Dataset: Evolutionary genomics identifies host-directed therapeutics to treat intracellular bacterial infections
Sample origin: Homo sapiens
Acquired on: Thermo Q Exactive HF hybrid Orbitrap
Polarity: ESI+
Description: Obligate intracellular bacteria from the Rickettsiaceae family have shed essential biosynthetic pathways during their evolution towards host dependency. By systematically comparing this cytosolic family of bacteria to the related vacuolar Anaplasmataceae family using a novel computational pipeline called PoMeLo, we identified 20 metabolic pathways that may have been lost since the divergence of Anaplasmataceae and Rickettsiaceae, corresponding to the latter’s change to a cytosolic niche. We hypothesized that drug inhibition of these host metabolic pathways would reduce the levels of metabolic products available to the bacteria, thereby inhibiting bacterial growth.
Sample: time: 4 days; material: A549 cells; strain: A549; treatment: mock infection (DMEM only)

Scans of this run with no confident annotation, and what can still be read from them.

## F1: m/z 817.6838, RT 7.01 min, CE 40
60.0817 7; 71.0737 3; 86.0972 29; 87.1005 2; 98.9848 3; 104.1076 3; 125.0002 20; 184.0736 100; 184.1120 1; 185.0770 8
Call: Likely the lipid PC O-39:1 (C47H94NO7P, [M+H]+). What was isolated is the M+1 isotope of that ion. The spectrum may be mixed.

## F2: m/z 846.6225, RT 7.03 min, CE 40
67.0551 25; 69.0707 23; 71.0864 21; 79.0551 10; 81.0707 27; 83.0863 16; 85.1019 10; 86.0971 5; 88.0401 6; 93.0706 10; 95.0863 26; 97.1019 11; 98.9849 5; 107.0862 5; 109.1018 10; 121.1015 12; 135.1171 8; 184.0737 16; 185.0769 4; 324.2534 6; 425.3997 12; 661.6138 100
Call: Tentative composition C48H89KNO8+. This ion alone may not settle the call.
Peak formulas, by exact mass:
  67.0551 C5H7+
  69.0707 C5H9+
  71.0864 C5H11+
  79.0551 C6H7+
  81.0707 C6H9+
  83.0863 C6H11+
  85.1019 C6H13+
  86.0971 C5H12N+
  88.0401 C3H6NO2+
  93.0706 C7H9+
  95.0863 C7H11+
  97.1019 C7H13+
  98.9849 C2H4KO2+
  107.0862 C8H11+
  109.1018 C8H13+
  121.1015 C9H13+
  135.1171 C10H15+
  184.0737 C7H15KNO2+

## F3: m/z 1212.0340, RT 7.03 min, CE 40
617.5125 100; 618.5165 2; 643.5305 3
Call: Tentative composition C74H140NaO10+. Some main peaks are unassigned, so the spectrum may be mixed.

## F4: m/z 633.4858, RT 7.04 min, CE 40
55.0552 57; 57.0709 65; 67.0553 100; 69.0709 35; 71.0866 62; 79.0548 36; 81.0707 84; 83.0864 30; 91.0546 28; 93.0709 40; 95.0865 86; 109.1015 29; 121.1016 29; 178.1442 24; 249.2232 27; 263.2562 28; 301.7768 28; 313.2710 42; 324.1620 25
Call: Tentative composition C37H70KO5+.
Peak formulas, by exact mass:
  55.0552 C4H7+
  57.0709 C4H9+
  67.0553 C5H7+
  69.0709 C5H9+
  71.0866 C5H11+
  79.0548 C6H7+
  81.0707 C6H9+
  83.0864 C6H11+
  91.0546 C7H7+
  93.0709 C7H9+
  95.0865 C7H11+
  109.1015 C8H13+
  121.1016 C9H13+
  249.2232 C17H29O+

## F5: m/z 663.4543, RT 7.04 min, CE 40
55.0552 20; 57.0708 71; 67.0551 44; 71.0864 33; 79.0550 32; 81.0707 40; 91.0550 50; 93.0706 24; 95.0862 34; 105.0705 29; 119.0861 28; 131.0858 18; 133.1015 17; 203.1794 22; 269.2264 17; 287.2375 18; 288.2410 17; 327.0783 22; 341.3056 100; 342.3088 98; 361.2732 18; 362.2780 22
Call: Tentative composition C42H64O4P+. The spectrum may be mixed.
Structure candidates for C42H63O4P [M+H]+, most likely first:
  Tris(2,4-di-tert-butylphenyl)phosphate, CC(C)(C)c1ccc(OP(=O)(Oc2ccc(C(C)(C)C)cc2C(C)(C)C)Oc2ccc(C(C)(C)C)cc2C(C)(C)C)c(C(C)(C)C)c1: 0.14
  tris(3,5-ditert-butylphenyl) phosphate, CC(C)(C)c1cc(OP(=O)(Oc2cc(C(C)(C)C)cc(C(C)(C)C)c2)Oc2cc(C(C)(C)C)cc(C(C)(C)C)c2)cc(C(C)(C)C)c1: 0.04
  other: 0.82
Peak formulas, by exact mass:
  55.0552 C4H7+
  57.0708 C4H9+
  67.0551 C5H7+
  71.0864 C5H11+
  79.0550 C6H7+
  81.0707 C6H9+
  91.0550 C7H7+
  93.0706 C7H9+
  95.0862 C7H11+
  105.0705 C8H9+
  119.0861 C9H11+
  131.0858 C10H11+
  133.1015 C10H13+

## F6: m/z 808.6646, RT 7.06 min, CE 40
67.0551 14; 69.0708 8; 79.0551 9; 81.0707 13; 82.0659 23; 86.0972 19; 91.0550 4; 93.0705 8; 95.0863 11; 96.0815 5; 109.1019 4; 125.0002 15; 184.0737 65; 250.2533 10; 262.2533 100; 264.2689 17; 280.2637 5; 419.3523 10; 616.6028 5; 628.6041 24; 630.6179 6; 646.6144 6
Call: Losses from the precursor: C6H12O6 to 628.6041. Small ions: 96.0815 C6H10N+, 95.0863 C7H11+, 93.0705 C7H9+, 86.0972 C5H12N+, 82.0659 C5H8N+, 81.0707 C6H9+, 79.0551 C6H7+, 69.0708 C5H9+, 67.0551 C5H7+.

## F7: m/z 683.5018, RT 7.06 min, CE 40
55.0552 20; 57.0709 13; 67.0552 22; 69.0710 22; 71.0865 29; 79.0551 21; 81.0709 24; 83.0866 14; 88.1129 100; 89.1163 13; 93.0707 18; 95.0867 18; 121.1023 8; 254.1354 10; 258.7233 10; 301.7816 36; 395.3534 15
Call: Ion formula C41H72KO5+; adduct and structure open. Class: Glycerolipids. This ion alone may not settle the call.
Peak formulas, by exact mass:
  55.0552 C4H7+
  57.0709 C4H9+
  67.0552 C5H7+
  69.0710 C5H9+
  71.0865 C5H11+
  79.0551 C6H7+
  81.0709 C6H9+
  83.0866 C6H11+
  93.0707 C7H9+
  95.0867 C7H11+
  121.1023 C9H13+
  395.3534 C25H47O3+

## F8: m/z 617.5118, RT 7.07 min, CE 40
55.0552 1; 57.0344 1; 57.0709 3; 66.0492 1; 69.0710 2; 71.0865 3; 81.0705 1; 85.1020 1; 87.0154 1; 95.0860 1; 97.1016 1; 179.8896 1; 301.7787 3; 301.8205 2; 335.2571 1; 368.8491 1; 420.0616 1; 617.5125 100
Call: Ion formula C37H70NaO5+; adduct and structure open. Class: Glycerolipids. This ion alone may not settle the call.
Peak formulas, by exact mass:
  55.0552 C4H7+
  57.0344 C3H5O+
  57.0709 C4H9+
  69.0710 C5H9+
  71.0865 C5H11+
  81.0705 C6H9+
  85.1020 C6H13+
  95.0860 C7H11+
  97.1016 C7H13+
  335.2571 C19H36NaO3+
  617.5125 C37H70NaO5+ precursor
